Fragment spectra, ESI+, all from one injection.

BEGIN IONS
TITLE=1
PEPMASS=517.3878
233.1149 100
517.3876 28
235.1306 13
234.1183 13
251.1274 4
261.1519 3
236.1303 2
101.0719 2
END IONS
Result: Likely formula C30H54O5 ([M+Na]+, ion C30H54NaO5+). It comes off at 10.2 min.

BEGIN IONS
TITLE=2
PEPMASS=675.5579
357.2803 100 C24H37O2+
358.2819 23
339.2695 13 C24H35O+
149.1338 9 C11H17+
265.2527 8 C18H33O+
163.1483 7 C12H19+
275.1976 7 C18H27O2+
161.1309 6 C12H17+
283.2658 6 C18H35O2+
247.1702 6 C16H23O2+
261.1834 5 C17H25O2+
247.2444 5 C18H31+
215.1793 5 C16H23+
673.4957 5
END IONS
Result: Likely formula C42H74O6 ([M+H]+, ion C42H75O6+). Class: Steroids and steroid derivatives. It comes off at 10.3 min.
Chance of each structure for C42H74O6 [M+H]+: CCCCCCC(O)CCCCCCCCCCC(=O)OC1CCC2(C)C(CCC3C2CC(O)C2(C)C(C(C)CCC(=O)O)CCC32)C1 (in silico), p=0.08; CCCCCCC(O)CCCCCCCCCCC(=O)OC1CCC2(C)C(C1)CC(O)C1C2CCC2(C)C(C(C)CCC(=O)O)CCC12 (in silico), p=0.06; not listed, p=0.86

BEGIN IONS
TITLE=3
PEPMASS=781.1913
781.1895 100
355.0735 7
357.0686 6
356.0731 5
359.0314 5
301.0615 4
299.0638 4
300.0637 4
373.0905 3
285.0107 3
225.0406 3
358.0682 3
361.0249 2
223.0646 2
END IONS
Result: Likely siloxane background ion. This scan alone may not settle the call. It comes off at 10.5 min.

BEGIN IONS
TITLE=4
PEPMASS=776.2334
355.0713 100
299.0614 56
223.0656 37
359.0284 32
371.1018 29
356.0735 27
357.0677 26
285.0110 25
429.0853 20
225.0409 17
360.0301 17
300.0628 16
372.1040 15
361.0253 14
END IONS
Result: Likely siloxane background ion. It comes off at 10.5 min.

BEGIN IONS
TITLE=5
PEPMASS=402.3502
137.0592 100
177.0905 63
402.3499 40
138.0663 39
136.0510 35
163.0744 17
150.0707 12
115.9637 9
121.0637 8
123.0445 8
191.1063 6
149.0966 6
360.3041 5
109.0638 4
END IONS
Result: Formula candidates: C25H44N3O+, score 0.60. Top candidate: [M+H]+ of C25H43N3O. If C25H44N3O+: assigned ions: 360.3041 C22H38N3O+, 149.0966 C10H13O+, 138.0663 C6H8N3O+, 136.0510 C6H6N3O+, 121.0637 C8H9O+, 109.0638 C7H9O+. It comes off at 10.5 min.

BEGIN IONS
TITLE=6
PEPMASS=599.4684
317.1727 100 C19H25O4+
411.3643 75 C29H47O+
412.3673 17
318.1775 15
315.1583 7 C19H23O4+
597.4769 5
413.3695 4
597.3185 3
125.0610 3
END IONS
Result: Likely formula C38H62O5 ([M+H]+, ion C38H63O5+). It comes off at 10.6 min.
Chance of each structure for C38H62O5 [M+H]+: CCC(CCC(C)C1CCC2C3C(=O)C=C4CC(OC(=O)CCCCCCCC(=O)O)CCC4(C)C3CCC12C)C(C)C (in silico), p=0.15; not listed, p=0.85

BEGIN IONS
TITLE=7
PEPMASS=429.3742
165.0911 100 C10H13O2+
167.0695 40
191.1067 20 C12H15O2+
429.3751 18 C29H49O2+ precursor
177.0908 16 C11H13O2+
205.1213 15 C13H17O2+
151.0765 14 C9H11O2+
165.0542 12
149.0959 11 C10H13O+
166.0933 11
219.1373 11 C14H19O2+
163.1113 11 C11H15O+
137.0951 9 C9H13O+
193.0861 8
END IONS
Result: Tentative composition C29H49O2+. It comes off at 10.6 min.
Chance of each structure: Cc1c(C)c2c(c(C)c1O)C=CC(C)(CCCC(C)CCCC(C)CCCC(C)C)O2 as [M+H]+, p=0.30; Tocopherylquinone, CC1=C(C)C(=O)C(CCC(C)(O)CCCC(C)CCCC(C)CCCC(C)C)=C(C)C1=O as [M+H-H2O]+, p=0.07; not listed, p=0.63

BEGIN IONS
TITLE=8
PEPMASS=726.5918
262.2532 100 C18H32N+
263.2561 25
546.5226 19 C36H68NO2+
280.2646 13 C18H34NO+
723.5774 11
708.5776 9 C42H78NO7+ loss of H2O
528.5169 8 C36H66NO+
547.5248 6
709.5923 6
284.2980 5 C18H38NO+
724.5866 4
250.2472 4
529.5266 3
233.2271 3
END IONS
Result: Tentatively the lipid HexCer 36:2;O2 (C42H79NO8, [M+H]+). It comes off at 10.7 min.

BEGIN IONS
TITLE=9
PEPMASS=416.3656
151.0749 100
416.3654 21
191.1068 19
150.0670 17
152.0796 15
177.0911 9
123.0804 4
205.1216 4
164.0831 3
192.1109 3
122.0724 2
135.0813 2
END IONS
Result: Formula candidates: C26H46N3O+, score 0.44. It comes off at 10.8 min.

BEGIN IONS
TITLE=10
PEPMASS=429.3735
165.0909 100 C10H13O2+
164.0831 17
205.1220 13 C13H17O2+
177.0911 12 C11H13O2+
166.0943 10
191.1062 10 C12H15O2+
163.1108 9 C11H15O+
149.0959 8 C10H13O+
429.3721 8 C29H49O2+ precursor
137.0947 8 C9H13O+
219.1376 6 C14H19O2+
175.1110 4
136.0876 4
187.1116 3
END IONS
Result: Likely formula C29H48O2 ([M+H]+, ion C29H49O2+). Class: Prenol lipids. It comes off at 11.1 min.
Chance of each structure for C29H48O2 [M+H]+: C=C(C)CCCC(C)CCCC(C)CCCC1(C)CCc2c(C)c(O)c(C)c(C)c2O1, p=0.30; C=C(C)C(CCC(C)CCCC(C)C)CCC1(C)CCc2c(C)c(O)c(C)c(C)c2O1, p=0.03; not listed, p=0.67

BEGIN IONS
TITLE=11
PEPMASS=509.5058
254.2480 100 C16H32NO+
282.2793 82 C18H36NO+
283.2834 24
310.3092 22 C20H40NO+
255.2512 18
281.2974 16 C18H37N2+
271.2749 15 C16H35N2O+
253.2646 15 C16H33N2+
226.2167 14 C14H28NO+
299.3064 13 C18H39N2O+
509.5048 7 C32H65N2O2+ precursor
243.2396 4
311.3112 4
327.3399 4
END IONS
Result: [M+H]+ of C32H64N2O2; a weak lead is N-[2-(tetradecanoylamino)ethyl]hexadecanamide, CCCCCCCCCCCCCCCC(=O)NCCNC(=O)CCCCCCCCCCCCC or something close to it. Class: Fatty Acyls. It comes off at 11.1 min.
Chance of each structure for C32H64N2O2 [M+H]+: N-[2-(tetradecanoylamino)ethyl]hexadecanamide, CCCCCCCCCCCCCCCC(=O)NCCNC(=O)CCCCCCCCCCCCC, p=0.50; not listed, p=0.50

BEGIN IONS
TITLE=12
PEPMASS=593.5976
310.3118 100 C20H40NO+
311.3140 30
327.3359 29 C20H43N2O+
309.3266 17 C20H41N2+
328.3402 6
593.6028 5 C38H77N2O2+ precursor
338.3394 4
299.0621 3
END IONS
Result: [M+H]+ of C38H76N2O2; probably CCCCCCCCCCCCCCCCCC(=O)NCCNC(=O)CCCCCCCCCCCCCCCCC or a near isomer. Class: Fatty Acyls. It comes off at 11.4 min.
Chance of each structure for C38H76N2O2 [M+H]+: CCCCCCCCCCCCCCCCCC(=O)NCCNC(=O)CCCCCCCCCCCCCCCCC, p=0.75; not listed, p=0.25

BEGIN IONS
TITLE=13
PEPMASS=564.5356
262.2526 100 C18H32N+
310.3114 19 C20H40NO+
263.2574 19
282.2774 17 C18H36NO+
280.2623 14 C18H34NO+
250.2536 6 C17H32N+
264.2648 5
327.3377 5
546.5234 5 C36H68NO2+ loss of H2O
547.5422 5
299.3061 4
109.1016 4 C8H13+
END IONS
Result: Tentatively the lipid Cer 36:2;O2 (C36H69NO3, [M+H]+). It comes off at 11.6 min.

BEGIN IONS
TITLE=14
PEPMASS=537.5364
282.2792 100 C18H36NO+
283.2825 21
299.3060 19 C18H39N2O+
281.2958 15 C18H37N2+
300.3091 4
537.5367 3 C34H69N2O2+ precursor
END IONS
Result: [M+H]+ of C34H68N2O2; a weak lead is N-[2-(hexadecanoylamino)ethyl]hexadecanamide, CCCCCCCCCCCCCCCC(=O)NCCNC(=O)CCCCCCCCCCCCCCC or something close to it. Class: Fatty Acyls. It comes off at 11.8 min.
Chance of each structure for C34H68N2O2 [M+H]+: N-[2-(hexadecanoylamino)ethyl]hexadecanamide, CCCCCCCCCCCCCCCC(=O)NCCNC(=O)CCCCCCCCCCCCCCC, p=0.54; not listed, p=0.46

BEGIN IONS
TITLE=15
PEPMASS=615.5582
283.2649 100 C18H35O2+
284.2633 24
540.0048 4
END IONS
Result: [M+H]+ of C37H74O6; a weak lead is CCCCCCCCCCCCCCCC(=O)OCCOCCOCCOCCOCCCCCCCCCCCCC or something close to it. This scan alone may not settle the call. It comes off at 12.2 min.
Chance of each structure for C37H74O6 [M+H]+: CCCCCCCCCCCCCCCC(=O)OCCOCCOCCOCCOCCCCCCCCCCCCC, p=0.67; not listed, p=0.33

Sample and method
Organism or sample type: Homo sapiens
Mass spectrometer: maXis
Study design: Untargeted LC-MS/MS metabolomics of human fecal samples extracted with methanol.
Preparation in this study: Standard methanol extraction of feces; C18 reversed-phase UHPLC; Bruker maXis Impact Q-TOF, positive mode LC-MS/MS.
Method: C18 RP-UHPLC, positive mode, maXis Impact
Extract: methanol
Material: feces
Project: DDW fecal samples
